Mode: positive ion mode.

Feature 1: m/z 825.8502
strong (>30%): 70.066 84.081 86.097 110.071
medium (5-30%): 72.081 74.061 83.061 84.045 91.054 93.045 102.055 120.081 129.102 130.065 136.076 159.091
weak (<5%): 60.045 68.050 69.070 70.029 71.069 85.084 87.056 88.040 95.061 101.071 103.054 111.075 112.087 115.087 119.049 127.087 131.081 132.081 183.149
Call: Fragments with one fitting formula: 159.091 C10H11N2+, 130.065 C9H8N+, 120.081 C8H10N+, 110.071 C5H8N3+, 102.055 C4H8NO2+, 93.045 C5H5N2+, 91.054 C7H7+, 86.097 C5H12N+, 84.081 C5H10N+, 84.045 C4H6NO+, 83.061 C4H7N2+, 74.061 C3H8NO+, 72.081 C4H10N+, 70.066 C4H8N+. Commonly read as 120.081 (phenylalanine immonium), 110.071 (histidine immonium), 86.097 (leucine or isoleucine immonium), though other structures fit. RT = 147 s

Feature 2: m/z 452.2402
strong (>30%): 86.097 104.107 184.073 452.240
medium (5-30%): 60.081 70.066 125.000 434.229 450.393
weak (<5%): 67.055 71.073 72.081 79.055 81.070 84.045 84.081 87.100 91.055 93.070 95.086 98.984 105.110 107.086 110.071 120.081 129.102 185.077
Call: Ion C20H39NO8P+, likely [M+H]+ of C20H38NO8P; structure open. Confidence 0.84. RT = 147 s.
Peak formulas, by exact mass: 452.240: precursor | 184.073: C5H15NO4P+ | 125.000: C2H6O4P+ | 104.107: C5H14NO+ | 86.097: C5H12N+ | 81.070: C6H9+ | 70.066: C4H8N+ | 60.081: C3H10N+

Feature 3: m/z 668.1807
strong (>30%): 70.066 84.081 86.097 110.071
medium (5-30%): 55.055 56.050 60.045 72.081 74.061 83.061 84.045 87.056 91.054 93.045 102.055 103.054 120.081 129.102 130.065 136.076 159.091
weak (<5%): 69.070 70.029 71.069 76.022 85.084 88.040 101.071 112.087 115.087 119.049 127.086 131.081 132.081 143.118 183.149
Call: Fragments with one fitting formula: 159.091 C10H11N2+, 130.065 C9H8N+, 120.081 C8H10N+, 110.071 C5H8N3+, 103.054 C8H7+, 102.055 C4H8NO2+, 93.045 C5H5N2+, 91.054 C7H7+, 87.056 C3H7N2O+, 86.097 C5H12N+, 84.081 C5H10N+, 84.045 C4H6NO+, 83.061 C4H7N2+, 74.061 C3H8NO+, 72.081 C4H10N+, 70.066 C4H8N+, 60.045 C2H6NO+, 56.050 C3H6N+, 55.055 C4H7+. Commonly read as 120.081 (phenylalanine immonium), 110.071 (histidine immonium), 86.097 (leucine or isoleucine immonium), though other structures fit. RT = 148 s

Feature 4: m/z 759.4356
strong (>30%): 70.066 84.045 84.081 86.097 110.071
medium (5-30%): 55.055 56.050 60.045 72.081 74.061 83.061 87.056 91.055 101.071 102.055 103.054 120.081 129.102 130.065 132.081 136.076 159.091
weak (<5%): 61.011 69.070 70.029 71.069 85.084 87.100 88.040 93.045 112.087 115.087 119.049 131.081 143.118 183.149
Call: Fragments with one fitting formula: 159.091 C10H11N2+, 132.081 C9H10N+, 130.065 C9H8N+, 120.081 C8H10N+, 110.071 C5H8N3+, 103.054 C8H7+, 102.055 C4H8NO2+, 101.071 C4H9N2O+, 91.055 C7H7+, 87.056 C3H7N2O+, 86.097 C5H12N+, 84.081 C5H10N+, 84.045 C4H6NO+, 83.061 C4H7N2+, 74.061 C3H8NO+, 72.081 C4H10N+, 70.066 C4H8N+, 60.045 C2H6NO+, 56.050 C3H6N+, 55.055 C4H7+. Commonly read as 120.081 (phenylalanine immonium), 110.071 (histidine immonium), 86.097 (leucine or isoleucine immonium), though other structures fit. RT = 148 s

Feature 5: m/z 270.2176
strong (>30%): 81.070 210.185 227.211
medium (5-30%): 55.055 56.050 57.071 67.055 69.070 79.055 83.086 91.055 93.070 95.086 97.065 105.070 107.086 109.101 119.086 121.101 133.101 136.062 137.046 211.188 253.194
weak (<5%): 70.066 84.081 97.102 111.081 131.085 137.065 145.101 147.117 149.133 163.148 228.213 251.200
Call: Ion C14H28N3O2+, likely [M+H]+ of C14H27N3O2; structure open. This scan alone may not settle the call. Confidence 0.83. RT = 149 s.
Peak formulas, by exact mass: 227.211: C13H27N2O+ (HNCO lost) | 210.185: C13H24NO+ (CH4N2O lost) | 133.101: C10H13+ (C4H15N3O2 lost) | 121.101: C9H13+ (C5H15N3O2 lost) | 119.086: C9H11+ (C5H17N3O2 lost) | 109.101: C8H13+ (C6H15N3O2 lost) | 107.086: C8H11+ (C6H17N3O2 lost) | 105.070: C8H9+ (C6H19N3O2 lost) | 97.102: C7H13+ (C7H15N3O2 lost) | 97.065: C6H9O+ (C8H19N3O lost) | 95.086: C7H11+ (C7H17N3O2 lost) | 93.070: C7H9+ (C7H19N3O2 lost) | 91.055: C7H7+ (C7H21N3O2 lost) | 83.086: C6H11+ (C8H17N3O2 lost) | 81.070: C6H9+ (C8H19N3O2 lost) | 79.055: C6H7+ (C8H21N3O2 lost) | 69.070: C5H9+ | 67.055: C5H7+ | 57.071: C4H9+ | 56.050: C3H6N+ | 55.055: C4H7+

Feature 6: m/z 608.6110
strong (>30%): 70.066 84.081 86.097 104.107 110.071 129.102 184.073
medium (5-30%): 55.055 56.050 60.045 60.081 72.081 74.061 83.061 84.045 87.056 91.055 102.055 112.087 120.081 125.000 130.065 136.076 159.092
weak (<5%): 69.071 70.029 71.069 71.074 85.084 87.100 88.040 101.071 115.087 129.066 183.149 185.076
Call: Fragments with one fitting formula: 159.092 C10H11N2+, 130.065 C9H8N+, 120.081 C8H10N+, 110.071 C5H8N3+, 104.107 C5H14NO+, 102.055 C4H8NO2+, 91.055 C7H7+, 87.056 C3H7N2O+, 86.097 C5H12N+, 84.081 C5H10N+, 84.045 C4H6NO+, 83.061 C4H7N2+, 74.061 C3H8NO+, 72.081 C4H10N+, 70.066 C4H8N+, 60.081 C3H10N+, 60.045 C2H6NO+, 56.050 C3H6N+, 55.055 C4H7+. Commonly read as 120.081 (phenylalanine immonium), 110.071 (histidine immonium), 104.107 (choline), though other structures fit. Tentative formulas, best first: C43H78N+ (50% of fragment height). RT = 149 s

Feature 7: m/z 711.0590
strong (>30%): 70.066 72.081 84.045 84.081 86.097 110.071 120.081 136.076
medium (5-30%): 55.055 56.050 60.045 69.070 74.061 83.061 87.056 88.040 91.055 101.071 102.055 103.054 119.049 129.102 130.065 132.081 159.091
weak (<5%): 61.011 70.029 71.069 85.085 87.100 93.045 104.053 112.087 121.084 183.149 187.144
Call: Fragments with one fitting formula: 159.091 C10H11N2+, 132.081 C9H10N+, 130.065 C9H8N+, 120.081 C8H10N+, 110.071 C5H8N3+, 103.054 C8H7+, 102.055 C4H8NO2+, 101.071 C4H9N2O+, 91.055 C7H7+, 88.040 C3H6NO2+, 87.056 C3H7N2O+, 86.097 C5H12N+, 84.081 C5H10N+, 84.045 C4H6NO+, 83.061 C4H7N2+, 74.061 C3H8NO+, 72.081 C4H10N+, 70.066 C4H8N+, 69.070 C5H9+, 60.045 C2H6NO+, 56.050 C3H6N+, 55.055 C4H7+. Commonly read as 120.081 (phenylalanine immonium), 110.071 (histidine immonium), 86.097 (leucine or isoleucine immonium), though other structures fit. RT = 149 s

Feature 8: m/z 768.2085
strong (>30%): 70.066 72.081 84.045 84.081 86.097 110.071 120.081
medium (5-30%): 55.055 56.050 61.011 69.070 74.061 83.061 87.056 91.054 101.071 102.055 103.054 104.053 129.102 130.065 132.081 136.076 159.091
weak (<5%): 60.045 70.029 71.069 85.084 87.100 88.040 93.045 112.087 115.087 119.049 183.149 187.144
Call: Fragments with one fitting formula: 159.091 C10H11N2+, 132.081 C9H10N+, 130.065 C9H8N+, 120.081 C8H10N+, 110.071 C5H8N3+, 103.054 C8H7+, 102.055 C4H8NO2+, 101.071 C4H9N2O+, 91.054 C7H7+, 87.056 C3H7N2O+, 86.097 C5H12N+, 84.081 C5H10N+, 84.045 C4H6NO+, 83.061 C4H7N2+, 74.061 C3H8NO+, 72.081 C4H10N+, 70.066 C4H8N+, 69.070 C5H9+, 56.050 C3H6N+, 55.055 C4H7+. Commonly read as 120.081 (phenylalanine immonium), 110.071 (histidine immonium), 86.097 (leucine or isoleucine immonium), though other structures fit. RT = 149 s

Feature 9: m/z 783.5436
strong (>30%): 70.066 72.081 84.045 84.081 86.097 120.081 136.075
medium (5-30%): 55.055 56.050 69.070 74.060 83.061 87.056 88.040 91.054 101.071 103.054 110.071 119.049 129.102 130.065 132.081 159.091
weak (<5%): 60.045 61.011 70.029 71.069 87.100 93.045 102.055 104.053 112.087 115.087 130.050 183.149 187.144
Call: Fragments with one fitting formula: 159.091 C10H11N2+, 132.081 C9H10N+, 130.065 C9H8N+, 120.081 C8H10N+, 110.071 C5H8N3+, 103.054 C8H7+, 101.071 C4H9N2O+, 91.054 C7H7+, 88.040 C3H6NO2+, 87.056 C3H7N2O+, 86.097 C5H12N+, 84.081 C5H10N+, 84.045 C4H6NO+, 83.061 C4H7N2+, 74.060 C3H8NO+, 72.081 C4H10N+, 70.066 C4H8N+, 69.070 C5H9+, 56.050 C3H6N+, 55.055 C4H7+. Commonly read as 120.081 (phenylalanine immonium), 110.071 (histidine immonium), 86.097 (leucine or isoleucine immonium), though other structures fit. RT = 150 s

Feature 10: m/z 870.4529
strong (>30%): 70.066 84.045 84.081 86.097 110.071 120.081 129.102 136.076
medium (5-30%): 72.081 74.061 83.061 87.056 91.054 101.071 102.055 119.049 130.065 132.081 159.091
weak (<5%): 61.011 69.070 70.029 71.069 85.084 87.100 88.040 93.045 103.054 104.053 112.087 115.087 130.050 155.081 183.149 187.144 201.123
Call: Fragments with one fitting formula: 159.091 C10H11N2+, 132.081 C9H10N+, 130.065 C9H8N+, 120.081 C8H10N+, 110.071 C5H8N3+, 102.055 C4H8NO2+, 101.071 C4H9N2O+, 91.054 C7H7+, 87.056 C3H7N2O+, 86.097 C5H12N+, 84.081 C5H10N+, 84.045 C4H6NO+, 83.061 C4H7N2+, 74.061 C3H8NO+, 72.081 C4H10N+, 70.066 C4H8N+. Commonly read as 120.081 (phenylalanine immonium), 110.071 (histidine immonium), 86.097 (leucine or isoleucine immonium), though other structures fit. RT = 150 s

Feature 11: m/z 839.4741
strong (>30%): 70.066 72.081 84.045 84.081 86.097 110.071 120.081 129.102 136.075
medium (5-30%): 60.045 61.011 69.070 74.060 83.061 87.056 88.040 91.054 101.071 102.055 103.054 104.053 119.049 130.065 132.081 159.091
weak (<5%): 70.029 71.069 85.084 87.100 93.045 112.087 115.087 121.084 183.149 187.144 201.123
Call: Fragments with one fitting formula: 159.091 C10H11N2+, 132.081 C9H10N+, 130.065 C9H8N+, 120.081 C8H10N+, 110.071 C5H8N3+, 103.054 C8H7+, 102.055 C4H8NO2+, 101.071 C4H9N2O+, 91.054 C7H7+, 88.040 C3H6NO2+, 87.056 C3H7N2O+, 86.097 C5H12N+, 84.081 C5H10N+, 84.045 C4H6NO+, 83.061 C4H7N2+, 74.060 C3H8NO+, 72.081 C4H10N+, 70.066 C4H8N+, 69.070 C5H9+, 60.045 C2H6NO+. Commonly read as 120.081 (phenylalanine immonium), 110.071 (histidine immonium), 86.097 (leucine or isoleucine immonium), though other structures fit. RT = 150 s

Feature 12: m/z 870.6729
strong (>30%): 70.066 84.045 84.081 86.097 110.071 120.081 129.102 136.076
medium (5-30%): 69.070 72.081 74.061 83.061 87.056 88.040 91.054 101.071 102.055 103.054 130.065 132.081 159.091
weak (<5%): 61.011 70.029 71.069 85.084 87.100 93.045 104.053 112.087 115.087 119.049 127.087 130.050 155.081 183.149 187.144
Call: Fragments with one fitting formula: 159.091 C10H11N2+, 132.081 C9H10N+, 130.065 C9H8N+, 120.081 C8H10N+, 110.071 C5H8N3+, 103.054 C8H7+, 102.055 C4H8NO2+, 101.071 C4H9N2O+, 91.054 C7H7+, 88.040 C3H6NO2+, 87.056 C3H7N2O+, 86.097 C5H12N+, 84.081 C5H10N+, 84.045 C4H6NO+, 83.061 C4H7N2+, 74.061 C3H8NO+, 72.081 C4H10N+, 70.066 C4H8N+, 69.070 C5H9+. Commonly read as 120.081 (phenylalanine immonium), 110.071 (histidine immonium), 86.097 (leucine or isoleucine immonium), though other structures fit. RT = 150 s

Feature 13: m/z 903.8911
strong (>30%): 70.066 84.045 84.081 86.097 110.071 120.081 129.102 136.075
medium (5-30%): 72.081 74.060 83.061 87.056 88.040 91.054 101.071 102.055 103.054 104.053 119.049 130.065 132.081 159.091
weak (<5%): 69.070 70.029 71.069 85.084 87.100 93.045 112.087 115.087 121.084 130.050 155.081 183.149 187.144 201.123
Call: Fragments with one fitting formula: 159.091 C10H11N2+, 132.081 C9H10N+, 130.065 C9H8N+, 120.081 C8H10N+, 110.071 C5H8N3+, 103.054 C8H7+, 102.055 C4H8NO2+, 101.071 C4H9N2O+, 91.054 C7H7+, 88.040 C3H6NO2+, 87.056 C3H7N2O+, 86.097 C5H12N+, 84.081 C5H10N+, 84.045 C4H6NO+, 83.061 C4H7N2+, 74.060 C3H8NO+, 72.081 C4H10N+, 70.066 C4H8N+. Commonly read as 120.081 (phenylalanine immonium), 110.071 (histidine immonium), 86.097 (leucine or isoleucine immonium), though other structures fit. RT = 150 s

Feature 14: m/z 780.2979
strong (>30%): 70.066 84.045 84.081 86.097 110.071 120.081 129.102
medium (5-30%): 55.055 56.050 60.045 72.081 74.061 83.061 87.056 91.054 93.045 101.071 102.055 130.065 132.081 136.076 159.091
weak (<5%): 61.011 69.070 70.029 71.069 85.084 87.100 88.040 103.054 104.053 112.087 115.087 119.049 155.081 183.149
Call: Fragments with one fitting formula: 159.091 C10H11N2+, 132.081 C9H10N+, 130.065 C9H8N+, 120.081 C8H10N+, 110.071 C5H8N3+, 102.055 C4H8NO2+, 101.071 C4H9N2O+, 93.045 C5H5N2+, 91.054 C7H7+, 87.056 C3H7N2O+, 86.097 C5H12N+, 84.081 C5H10N+, 84.045 C4H6NO+, 83.061 C4H7N2+, 74.061 C3H8NO+, 72.081 C4H10N+, 70.066 C4H8N+, 60.045 C2H6NO+, 56.050 C3H6N+, 55.055 C4H7+. Commonly read as 120.081 (phenylalanine immonium), 110.071 (histidine immonium), 86.097 (leucine or isoleucine immonium), though other structures fit. RT = 151 s

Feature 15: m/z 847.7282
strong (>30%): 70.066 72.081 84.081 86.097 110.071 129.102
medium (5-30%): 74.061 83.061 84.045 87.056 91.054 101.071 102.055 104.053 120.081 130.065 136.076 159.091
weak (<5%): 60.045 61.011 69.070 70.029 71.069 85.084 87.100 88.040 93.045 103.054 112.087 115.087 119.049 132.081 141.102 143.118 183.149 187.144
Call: Fragments with one fitting formula: 159.091 C10H11N2+, 130.065 C9H8N+, 120.081 C8H10N+, 110.071 C5H8N3+, 102.055 C4H8NO2+, 101.071 C4H9N2O+, 91.054 C7H7+, 87.056 C3H7N2O+, 86.097 C5H12N+, 84.081 C5H10N+, 84.045 C4H6NO+, 83.061 C4H7N2+, 74.061 C3H8NO+, 72.081 C4H10N+, 70.066 C4H8N+. Commonly read as 120.081 (phenylalanine immonium), 110.071 (histidine immonium), 86.097 (leucine or isoleucine immonium), though other structures fit. RT = 151 s

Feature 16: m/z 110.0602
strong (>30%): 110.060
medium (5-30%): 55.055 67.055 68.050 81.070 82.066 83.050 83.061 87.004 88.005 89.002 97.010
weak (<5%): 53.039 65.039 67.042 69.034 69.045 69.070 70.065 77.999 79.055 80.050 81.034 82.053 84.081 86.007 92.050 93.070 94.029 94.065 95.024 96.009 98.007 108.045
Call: Ion formula C6H8NO+; adduct and structure open. This scan alone may not settle the call. RT = 152 s

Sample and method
Organism: Mus musculus
Instrument: Q Exactive Plus
Method: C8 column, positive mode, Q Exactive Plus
Treatment: infected, vehicle (water)
Time: 17 days after infection
Health: acute Chagas disease
Material: liver
Strain: C3H/HeJ
Title: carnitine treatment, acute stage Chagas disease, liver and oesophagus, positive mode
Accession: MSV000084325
